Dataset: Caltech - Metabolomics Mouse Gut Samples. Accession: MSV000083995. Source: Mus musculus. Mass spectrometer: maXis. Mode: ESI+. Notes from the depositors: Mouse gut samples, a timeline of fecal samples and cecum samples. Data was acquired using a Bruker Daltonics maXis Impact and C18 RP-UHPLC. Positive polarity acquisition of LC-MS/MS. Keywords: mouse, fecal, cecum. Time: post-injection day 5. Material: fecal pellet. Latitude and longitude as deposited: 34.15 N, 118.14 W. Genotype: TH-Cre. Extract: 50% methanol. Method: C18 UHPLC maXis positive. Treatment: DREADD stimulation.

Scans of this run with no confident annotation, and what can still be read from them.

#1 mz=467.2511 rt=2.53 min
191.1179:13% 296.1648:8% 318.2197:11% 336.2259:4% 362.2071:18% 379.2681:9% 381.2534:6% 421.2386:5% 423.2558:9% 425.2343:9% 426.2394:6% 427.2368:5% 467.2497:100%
The ion is C22H35N4O7+. A better scan would help confirm this.

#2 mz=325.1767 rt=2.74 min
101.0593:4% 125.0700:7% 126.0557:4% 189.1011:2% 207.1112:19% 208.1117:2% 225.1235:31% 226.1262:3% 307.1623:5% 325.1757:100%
Ion C16H25N2O5+, likely [M+H]+ of C16H24N2O5; structure open. A better scan would help confirm this.
Candidates for C16H24N2O5 [M+H]+, with the chance of each: Z-DAP(BOC)-OL, CC(C)(C)OC(=O)NCC(CO)NC(=O)OCc1ccccc1 (0.09); CC(C)(C)OC(=O)NC(CO)CNC(=O)OCc1ccccc1 (0.06); not listed (0.85)
Annotated peaks: 325.1757 precursor; 225.1235 C11H17N2O3+ (loss of C5H8O2); 189.1011 C11H13N2O+ (loss of C5H12O4); 125.0700 C6H9N2O+; 101.0593 C5H9O2+

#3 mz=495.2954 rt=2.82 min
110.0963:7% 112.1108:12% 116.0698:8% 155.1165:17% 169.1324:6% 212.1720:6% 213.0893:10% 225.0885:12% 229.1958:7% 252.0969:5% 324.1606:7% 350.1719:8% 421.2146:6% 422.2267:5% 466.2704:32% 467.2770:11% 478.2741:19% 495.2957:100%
Ion C28H39N4O4+, likely [M+H]+ of C28H38N4O4; structure open. Class: Macrolactams. A better scan would help confirm this.
Candidates for C28H38N4O4 [M+H]+, with the chance of each: O=C1CC2NCCCNCCCCN(CCCN1)C(=O)CCc1ccc(O)c(c1)Oc1ccc2cc1 (in silico) (0.16); not listed (0.84)
Annotated peaks: 495.2957 precursor; 467.2770 C27H37N3O4+•; 350.1719 C20H22N4O2+•; 252.0969 C11H14N3O4+; 225.0885 C13H11N3O+•; 213.0893 C12H11N3O+•; 169.1324 C9H17N2O+; 155.1165 C8H15N2O+; 116.0698 C5H10NO2+; 112.1108 C7H14N+; 110.0963 C7H12N+

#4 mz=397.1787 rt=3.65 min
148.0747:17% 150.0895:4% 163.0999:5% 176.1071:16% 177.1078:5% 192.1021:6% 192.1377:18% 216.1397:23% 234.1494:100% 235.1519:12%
Best ion formula, uncertain: C19H29N2O5S+. A better scan would help confirm this.

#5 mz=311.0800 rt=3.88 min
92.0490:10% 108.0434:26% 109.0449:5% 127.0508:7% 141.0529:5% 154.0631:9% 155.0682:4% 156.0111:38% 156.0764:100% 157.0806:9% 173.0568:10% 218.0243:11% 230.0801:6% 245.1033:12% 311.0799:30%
Likely Sulfadimethoxine, COc1cc(NS(=O)(=O)c2ccc(N)cc2)nc(OC)n1 (C12H14N4O4S, [M+H]+). Class: Benzene and substituted derivatives.
Candidates for C12H14N4O4S [M+H]+, with the chance of each: Sulfadimethoxine, COc1cc(NS(=O)(=O)c2ccc(N)cc2)nc(OC)n1 (0.79); sulphamoprine, COc1cc(OC)nc(NS(=O)(=O)c2ccc(N)cc2)n1 (0.09); Sulfadoxine, COc1ncnc(NS(=O)(=O)c2ccc(N)cc2)c1OC (0.05); not listed (0.07)
Annotated peaks: 311.0799 precursor; 245.1033 C12H13N4O2+ (loss of H2O2S); 218.0243 C9H6N4OS+•; 156.0764 C6H10N3O2+ (loss of C6H5NO2S); 156.0111 C6H6NO2S+ (loss of C6H9N3O2); 108.0434 C6H6NO+; 92.0490 C6H6N+

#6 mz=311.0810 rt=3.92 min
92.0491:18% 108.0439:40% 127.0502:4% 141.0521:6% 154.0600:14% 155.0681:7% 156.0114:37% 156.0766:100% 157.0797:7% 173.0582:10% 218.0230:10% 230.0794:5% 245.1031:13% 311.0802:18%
Likely Sulfadimethoxine, COc1cc(NS(=O)(=O)c2ccc(N)cc2)nc(OC)n1 (C12H14N4O4S, [M+H]+). Class: Benzene and substituted derivatives.
Candidates for C12H14N4O4S [M+H]+, with the chance of each: Sulfadimethoxine, COc1cc(NS(=O)(=O)c2ccc(N)cc2)nc(OC)n1 (0.79); sulphamoprine, COc1cc(OC)nc(NS(=O)(=O)c2ccc(N)cc2)n1 (0.09); Sulfadoxine, COc1ncnc(NS(=O)(=O)c2ccc(N)cc2)c1OC (0.05); not listed (0.07)
Annotated peaks: 311.0802 precursor; 245.1031 C12H13N4O2+ (loss of H2O2S); 218.0230 C6H8N3O4S+ (loss of C6H7N); 156.0766 C6H10N3O2+ (loss of C6H5NO2S); 156.0114 C6H6NO2S+ (loss of C6H9N3O2); 154.0600 C6H8N3O2+ (loss of C6H7NO2S); 127.0502 C5H7N2O2+ (loss of C7H8N2O2S); 108.0439 C6H6NO+; 92.0491 C6H6N+

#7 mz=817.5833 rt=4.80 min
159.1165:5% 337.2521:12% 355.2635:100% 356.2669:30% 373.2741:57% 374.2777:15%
The ion is C48H81O10+.

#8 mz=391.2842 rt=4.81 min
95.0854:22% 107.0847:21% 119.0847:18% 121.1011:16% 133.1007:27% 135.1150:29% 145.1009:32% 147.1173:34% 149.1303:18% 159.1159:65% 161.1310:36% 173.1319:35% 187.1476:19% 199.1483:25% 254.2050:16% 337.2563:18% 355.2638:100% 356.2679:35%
The ion is C24H39O4+. Class: Steroids and steroid derivatives.
Annotated peaks: 199.1483 C15H19+ (loss of C9H20O4); 187.1476 C14H19+; 173.1319 C13H17+; 159.1159 C12H15+; 147.1173 C11H15+; 145.1009 C11H13+; 133.1007 C10H13+; 121.1011 C9H13+; 119.0847 C9H11+; 107.0847 C8H11+; 95.0854 C7H11+
